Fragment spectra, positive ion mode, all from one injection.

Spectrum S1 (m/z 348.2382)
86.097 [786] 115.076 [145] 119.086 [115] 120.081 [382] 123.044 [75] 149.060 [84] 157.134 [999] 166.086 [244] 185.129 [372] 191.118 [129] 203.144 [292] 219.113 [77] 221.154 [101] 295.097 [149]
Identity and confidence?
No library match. No confident formula. Small ions: 157.134 C8H17N2O+, 123.044 C7H7O2+, 120.081 C8H10N+, 119.086 C9H11+, 115.076 C6H11O2+, 86.097 C5H12N+. Commonly read as 120.081 (phenylalanine immonium), 86.097 (leucine or isoleucine immonium), though other structures fit. tR 2.8 min.

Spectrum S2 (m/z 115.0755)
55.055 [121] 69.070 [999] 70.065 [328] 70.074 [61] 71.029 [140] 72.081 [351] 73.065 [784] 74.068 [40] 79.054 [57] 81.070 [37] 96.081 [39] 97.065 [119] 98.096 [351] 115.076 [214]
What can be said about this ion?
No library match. No confident formula. Losses from the precursor: H2O to 97.065, C2H2O to 73.065, CH2O2 to 69.070, C2H4O2 to 55.055. Small ions: 97.065 C6H9O+, 73.065 C4H9O+, 70.065 C4H8N+, 69.070 C5H9+, 55.055 C4H7+. Commonly read as 70.065 (proline immonium), though other structures fit. tR 2.8 min.

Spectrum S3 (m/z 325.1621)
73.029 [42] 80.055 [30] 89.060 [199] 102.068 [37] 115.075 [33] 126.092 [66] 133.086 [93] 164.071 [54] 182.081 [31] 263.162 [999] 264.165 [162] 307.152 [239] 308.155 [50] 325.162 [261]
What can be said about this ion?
Ion C15H26NaO6+, likely [M+Na]+ of C15H26O6; structure open. Confidence 0.85. tR 2.8 min.
Fragment ions: 73.029 C3H5O2+ | 89.060 C4H9O2+ | 133.086 C6H13O3+ | 263.162 C14H24NaO3+ (loss of CH2O3) | 307.152 C15H24NaO5+ (loss of H2O) | 325.162 precursor
